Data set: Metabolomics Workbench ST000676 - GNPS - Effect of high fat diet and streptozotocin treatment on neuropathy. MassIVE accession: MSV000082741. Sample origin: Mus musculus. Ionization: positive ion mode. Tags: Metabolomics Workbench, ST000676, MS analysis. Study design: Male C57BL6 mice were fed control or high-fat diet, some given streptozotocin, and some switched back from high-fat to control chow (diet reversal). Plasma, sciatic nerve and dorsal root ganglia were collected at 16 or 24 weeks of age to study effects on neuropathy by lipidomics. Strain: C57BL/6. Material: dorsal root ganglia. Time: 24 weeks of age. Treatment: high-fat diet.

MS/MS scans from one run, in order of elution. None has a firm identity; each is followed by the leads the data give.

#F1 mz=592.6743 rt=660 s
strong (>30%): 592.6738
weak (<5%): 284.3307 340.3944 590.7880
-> Tentative composition C41H86N+.

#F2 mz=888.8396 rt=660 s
strong (>30%): 589.5477 591.5679 [C39H75O3+]
medium (5-30%): 565.5587 [C37H73O3+] 592.6768 [C41H86N+] 601.5164 603.5311 [C39H71O4+] 605.5584 615.5494 615.5778 617.5658 617.6004 703.6248 [C45H83O5+] 703.6575 [C46H87O4+] 871.8259
weak (<5%): 563.5229 575.4956 587.5563 593.6750
-> Tentative composition C57H110NO5+.

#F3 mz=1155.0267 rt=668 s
strong (>30%): 1155.0300 [precursor]
medium (5-30%): 575.5037 599.5009 601.5188 603.5337 855.7479 [C55H99O6+] 857.7579 [C55H101O6+] 881.7569 [C57H101O6+]
weak (<5%): 573.4982 577.5178 883.7816 987.7479 1059.7543 1089.8116 1119.8380 1119.8989 1138.0023 [C73H133O8+ (loss of NH3)] 1138.0391
-> [M+NH4]+ of C73H132O8; a weak lead is CCCCCC=CCC=CCCCCCCCC(=O)OCC(COC(=O)CCCCCCCC=CCC=CCCCCC)OC(=O)CCCCCC(CCCCCCCCCCC)OC(=O)CCCCCCCCCCCCCCC or something close to it. Class: Glycerolipids. A better scan would help confirm this.
Ranked candidates for C73H132O8 [M+NH4]+: CCCCCC=CCC=CCCCCCCCC(=O)OCC(COC(=O)CCCCCCCC=CCC=CCCCCC)OC(=O)CCCCCCCC(CCCCCCCCC)OC(=O)CCCCCCCCCCCCCCC (20%); CCCCCC=CCC=CCCCCCCCC(=O)OCC(COC(=O)CCCCCCCC=CCC=CCCCCC)OC(=O)CCCCCC(CCCCCCCCCCC)OC(=O)CCCCCCCCCCCCCCC (16%); CCCCCC=CCC=CCCCCCCCC(=O)OCC(COC(=O)CCCCCCCC=CCC=CCCCCC)OC(=O)CCCC(CCCCCCCCCCCCC)OC(=O)CCCCCCCCCCCCCCC (12%); not listed (52%)

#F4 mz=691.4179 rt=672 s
strong (>30%): 413.2653 [C24H38NaO4+] 691.4182 [precursor]
medium (5-30%): 301.1408 [C16H22NaO4+] 631.6706
weak (<5%): 576.5122
-> Tentative composition C40H60NaO8+. A better scan would help confirm this.

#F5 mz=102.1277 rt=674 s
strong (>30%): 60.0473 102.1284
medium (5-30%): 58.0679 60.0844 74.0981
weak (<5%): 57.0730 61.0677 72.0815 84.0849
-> Tentative composition C6H16N+.

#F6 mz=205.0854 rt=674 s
strong (>30%): 149.0229 [C8H5O3+ (loss of C4H8)]
medium (5-30%): 121.0288 [C7H5O2+ (loss of C5H8O)] 163.9694 205.0847 [precursor]
weak (<5%): 57.0727 63.9363 65.0405 93.0333 119.9833 122.9406 127.9513 149.0489 169.9684 170.9648 170.9782 186.9914 188.0751
-> [M+H-H2O]+ of C12H14O4; probably Monobutyl phthalate, CCCCOC(=O)c1ccccc1C(=O)O or a near isomer. Class: Benzene and substituted derivatives.
Ranked candidates for C12H14O4 [M+H-H2O]+: Monobutyl phthalate, CCCCOC(=O)c1ccccc1C(=O)O (40%); not listed (60%)

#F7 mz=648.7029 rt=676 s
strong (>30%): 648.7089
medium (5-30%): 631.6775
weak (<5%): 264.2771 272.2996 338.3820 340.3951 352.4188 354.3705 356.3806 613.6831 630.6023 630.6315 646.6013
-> Tentative formulas, best first: C44H90NO+, score 0.65. Assuming C44H90NO+: peaks explained: 631.6775 C44H87O+, 340.3951 C23H50N+. Neutral losses: NH3 to 631.6775.

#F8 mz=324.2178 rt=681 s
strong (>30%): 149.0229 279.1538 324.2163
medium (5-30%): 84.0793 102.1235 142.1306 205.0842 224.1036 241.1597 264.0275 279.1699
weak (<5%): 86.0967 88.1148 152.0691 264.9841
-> Tentative composition C18H30NO4+. A better scan would help confirm this.

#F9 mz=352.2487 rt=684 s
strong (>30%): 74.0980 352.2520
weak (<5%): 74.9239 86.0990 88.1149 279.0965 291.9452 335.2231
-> Composition C20H34NO4+; not identified further. A better scan would help confirm this.

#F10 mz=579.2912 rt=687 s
strong (>30%): 301.1412 [C16H22NaO4+]
medium (5-30%): 579.2931 [precursor]
-> Composition C32H44NaO8+; not identified further. A better scan would help confirm this.

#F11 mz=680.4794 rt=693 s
strong (>30%): 607.3892 [C38H56O4P+ (loss of C4H11N)] 663.4509 [C42H64O4P+ (loss of NH3)]
medium (5-30%): 495.2692 [C30H40O4P+] 551.3314 [C34H48O4P+] 680.4865 [precursor]
weak (<5%): 439.2093 512.2545 661.3282
-> [M+NH4]+ of C42H63O4P; probably Tris(2,4-di-tert-butylphenyl)phosphate, CC(C)(C)c1ccc(OP(=O)(Oc2ccc(C(C)(C)C)cc2C(C)(C)C)Oc2ccc(C(C)(C)C)cc2C(C)(C)C)c(C(C)(C)C)c1 or a near isomer. Class: Organic phosphoric acids and derivatives.
Ranked candidates for C42H63O4P [M+NH4]+: Tris(2,4-di-tert-butylphenyl)phosphate, CC(C)(C)c1ccc(OP(=O)(Oc2ccc(C(C)(C)C)cc2C(C)(C)C)Oc2ccc(C(C)(C)C)cc2C(C)(C)C)c(C(C)(C)C)c1 (36%); tris(3,5-ditert-butylphenyl) phosphate, CC(C)(C)c1cc(OP(=O)(Oc2cc(C(C)(C)C)cc(C(C)(C)C)c2)Oc2cc(C(C)(C)C)cc(C(C)(C)C)c2)cc(C(C)(C)C)c1 (4%); not listed (60%)

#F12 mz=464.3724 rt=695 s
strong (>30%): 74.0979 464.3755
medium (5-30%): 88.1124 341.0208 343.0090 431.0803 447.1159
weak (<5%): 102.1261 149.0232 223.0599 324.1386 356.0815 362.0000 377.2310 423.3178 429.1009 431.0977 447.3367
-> Tentative composition C28H50NO4+. A better scan would help confirm this.

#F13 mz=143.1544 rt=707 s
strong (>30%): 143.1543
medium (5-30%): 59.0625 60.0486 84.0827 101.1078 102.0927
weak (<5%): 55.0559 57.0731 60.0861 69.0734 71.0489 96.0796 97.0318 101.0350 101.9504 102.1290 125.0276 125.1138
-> Tentative composition C8H19N2+. A better scan would help confirm this.

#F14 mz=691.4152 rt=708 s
strong (>30%): 301.1402 [C16H22NaO4+] 413.2663 691.4197 [precursor]
-> Tentative composition C40H60NaO8+. A better scan would help confirm this.
